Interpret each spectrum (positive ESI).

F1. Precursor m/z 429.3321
80.9502, 16% | 84.0809, 29% [C5H10N+] | 102.0560, 26% [C4H8NO2+] | 120.0655, 100% [C4H10NO3+] | 130.0848, 14% [C6H12NO2+] | 147.1214, 12% | 159.0735, 18% | 160.0821, 13% | 226.9414, 20% | 386.1548, 11% | 411.3184, 80% [C23H43N2O4+ (loss of H2O)] | 412.3430, 15% | 427.2743, 13% | 427.3907, 68%
Best ion formula, uncertain: C23H45N2O5+. It comes off at 393 s.

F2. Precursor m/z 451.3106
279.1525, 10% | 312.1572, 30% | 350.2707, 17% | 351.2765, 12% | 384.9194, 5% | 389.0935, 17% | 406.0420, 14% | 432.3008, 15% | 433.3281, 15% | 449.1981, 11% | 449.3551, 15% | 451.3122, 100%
Best ion formula, uncertain: C23H44N2NaO5+. Another ion of the same compound would help confirm this. It comes off at 394 s.

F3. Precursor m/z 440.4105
283.2695, 18% | 284.2638, 8% | 300.2876, 16% [C18H38NO2+ (loss of C9H16O)] | 340.3227, 26% [C21H42NO2+ (loss of C6H12O)] | 341.3291, 18% | 401.2374, 22% | 438.2042, 6% | 440.4091, 100% [precursor]
Likely formula C27H53NO3 ([M+H]+, ion C27H54NO3+). Class: Fatty Acyls. A better scan would help confirm this. It comes off at 400 s.
Possible structures for C27H53NO3 [M+H]+ (probability): CCCCCCCCCCCCCCCC(=O)OCCN1C(C)(C)CC(O)CC1(C)C (in silico) (0.17); none of these (0.83)

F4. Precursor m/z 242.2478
83.0856, 6% [C6H11+ (loss of C9H21NO)] | 116.1081, 12% [C6H14NO+ (loss of C9H18)] | 145.8354, 3% | 181.1225, 7% | 224.1587, 3% | 242.2440, 100% [precursor]
Likely formula C15H31NO ([M+H]+, ion C15H32NO+). It comes off at 400 s.
Possible structures for C15H31NO [M+H]+ (probability): N-tridecylacetamide, CCCCCCCCCCCCCNC(C)=O (0.27); 4-methyl-N-(7-methyloctyl)pentanamide, CC(C)CCCCCCNC(=O)CCC(C)C (0.09); N-nonylhexanamide, CCCCCCCCCNC(=O)CCCCC (0.07); none of these (0.57)

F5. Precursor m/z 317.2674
95.0848, 20% [C7H11+] | 97.1017, 8% [C7H13+] | 109.1002, 9% [C8H13+] | 111.1142, 16% | 123.1169, 15% [C9H15+ (loss of C9H22O4)] | 125.1316, 13% [C9H17+ (loss of C9H20O4)] | 137.1321, 17% [C10H17+ (loss of C8H20O4)] | 151.1498, 9% | 207.2100, 18% [C15H27+ (loss of C3H10O4)] | 225.2233, 18% | 243.2302, 5% [C15H31O2+ (loss of C3H6O2)] | 299.2578, 100% [C18H35O3+ (loss of H2O)] | 300.2593, 11% | 301.2628, 5%
Probably MG 15:0, C18H36O4, as [M+H]+. It comes off at 401 s.

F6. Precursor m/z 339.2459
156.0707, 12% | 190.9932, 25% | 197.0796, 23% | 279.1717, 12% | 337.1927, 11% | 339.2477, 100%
Composition C18H36NaO4+; not identified further. Another ion of the same compound would help confirm this. It comes off at 404 s.

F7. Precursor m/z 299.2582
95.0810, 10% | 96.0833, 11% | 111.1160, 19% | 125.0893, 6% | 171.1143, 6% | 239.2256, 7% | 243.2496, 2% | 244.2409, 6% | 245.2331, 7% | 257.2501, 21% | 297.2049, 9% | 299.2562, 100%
Best ion formula, uncertain: C18H35O3+. A better scan would help confirm this. It comes off at 405 s.

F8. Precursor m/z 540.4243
123.0994, 7% | 123.1197, 3% | 125.1189, 6% | 283.2600, 50% [C18H35O2+] | 284.1870, 3% [C15H26NO4+] | 284.2644, 12% | 300.2916, 3% [C18H38NO2+] | 340.2609, 5% | 340.3206, 60% [C21H42NO2+] | 341.3234, 22% | 342.3170, 7% | 366.3298, 6% | 480.4537, 3% | 540.4247, 100% [precursor]
Likely formula C31H57NO6 ([M+H]+, ion C31H58NO6+). Class: Fatty Acyls. It comes off at 407 s.
Possible structures for C31H57NO6 [M+H]+ (probability): CCCCCCCCCCCCCCCC(=O)OCCN1C(C)(C)CC(OC(=O)CCC(=O)O)CC1(C)C (in silico) (0.23); none of these (0.77)

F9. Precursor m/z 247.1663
124.0847, 100% [C6H10N3+ (loss of C6H9N3)] | 125.0881, 17% | 164.9774, 9% | 170.1281, 6% | 189.1086, 18% | 203.0038, 10% | 229.2404, 18% | 247.1648, 51% [precursor]
Best ion formula, uncertain: C12H19N6+. A better scan would help confirm this. It comes off at 409 s.

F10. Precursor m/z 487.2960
165.0749, 8% | 174.8655, 8% | 183.0769, 6% [C6H16O4P+] | 253.1594, 6% [C18H21O+] | 263.0496, 39% | 319.1061, 46% [C17H20O4P+ (loss of C12H24)] | 320.1170, 19% | 337.1088, 6% | 375.1337, 8% | 375.1718, 97% [C21H28O4P+ (loss of C8H16)] | 394.1530, 7% | 431.2353, 100% [C25H36O4P+ (loss of C4H8)] | 432.2318, 22% | 487.3006, 71% [precursor]
Tentatively CC(C)(C)c1cc2c(c(C(C)(C)C)c1)OP(=O)(O)Oc1c(cc(C(C)(C)C)cc1C(C)(C)C)C2 (C29H43O4P, [M+H]+). Class: Organic phosphoric acids and derivatives. It comes off at 416 s.
Possible structures for C29H43O4P [M+H]+ (probability): CC(C)(C)c1cc2c(c(C(C)(C)C)c1)OP(=O)(O)Oc1c(cc(C(C)(C)C)cc1C(C)(C)C)C2 (0.54); COP1(=O)Oc2c(cc(C(C)(C)C)cc2C(C)(C)C)-c2cc(C(C)(C)C)cc(C(C)(C)C)c2O1 (0.03); CC(C)(C)c1cc(C(C)(C)C)c2cc1Cc1cc(c(C(C)(C)C)cc1C(C)(C)C)OP(=O)(O)O2 (0.03); none of these (0.40)

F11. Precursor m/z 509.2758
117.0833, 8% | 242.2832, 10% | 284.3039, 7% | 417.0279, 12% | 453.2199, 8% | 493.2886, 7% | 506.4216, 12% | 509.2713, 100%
Best ion formula, uncertain: C29H43NaO4P+. Another ion of the same compound would help confirm this. It comes off at 417 s.

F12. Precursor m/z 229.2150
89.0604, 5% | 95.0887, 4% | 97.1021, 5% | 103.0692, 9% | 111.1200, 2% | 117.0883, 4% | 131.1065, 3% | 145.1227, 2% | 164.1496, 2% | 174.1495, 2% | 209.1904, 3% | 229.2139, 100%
Best ion formula, uncertain: C14H29O2+. It comes off at 420 s.

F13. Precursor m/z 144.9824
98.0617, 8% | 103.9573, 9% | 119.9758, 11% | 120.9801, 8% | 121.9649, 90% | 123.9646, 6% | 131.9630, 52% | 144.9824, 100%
Best ion formula, uncertain: C5H2N2NaS+. A better scan would help confirm this. Much of the strong signal is not assigned to this ion. It comes off at 422 s.

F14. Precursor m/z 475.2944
251.0447, 33% [C12H12O4P+] | 307.0618, 8% | 307.1015, 30% | 308.1100, 21% | 347.9856, 8% | 363.1715, 79% [C20H28O4P+ (loss of C8H16)] | 364.1317, 11% | 364.1700, 30% | 404.1595, 8% | 415.2640, 8% | 419.2340, 100% [C24H36O4P+ (loss of C4H8)] | 420.1794, 8% | 420.2413, 33% | 475.2978, 74% [precursor]
Tentatively bis(2,4-ditert-butylphenyl) hydrogen phosphate, CC(C)(C)c1ccc(OP(=O)(O)Oc2ccc(C(C)(C)C)cc2C(C)(C)C)c(C(C)(C)C)c1 (C28H43O4P, [M+H]+). A better scan would help confirm this. It comes off at 428 s.
Possible structures for C28H43O4P [M+H]+ (probability): bis(2,4-ditert-butylphenyl) hydrogen phosphate, CC(C)(C)c1ccc(OP(=O)(O)Oc2ccc(C(C)(C)C)cc2C(C)(C)C)c(C(C)(C)C)c1 (0.53); bis(3,5-ditert-butylphenyl) hydrogen phosphate, CC(C)(C)c1cc(OP(=O)(O)Oc2cc(C(C)(C)C)cc(C(C)(C)C)c2)cc(C(C)(C)C)c1 (0.03); none of these (0.44)

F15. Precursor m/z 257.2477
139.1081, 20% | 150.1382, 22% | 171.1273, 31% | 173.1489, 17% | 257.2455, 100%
Best ion formula, uncertain: C16H33O2+. It comes off at 429 s.

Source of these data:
Sample origin: Staphylococcus aureus
MS platform: maXis
Preparation in this study: Extraction with 50/50 ethyl acetate/methanol, cleanup on Oasis HLB SPE cartridges (30 mg), LC-MS/MS on a maXis instrument.
Material: bacterial isolate extract
Extract: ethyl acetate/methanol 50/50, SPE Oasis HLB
Clinical group: atopic dermatitis
Project: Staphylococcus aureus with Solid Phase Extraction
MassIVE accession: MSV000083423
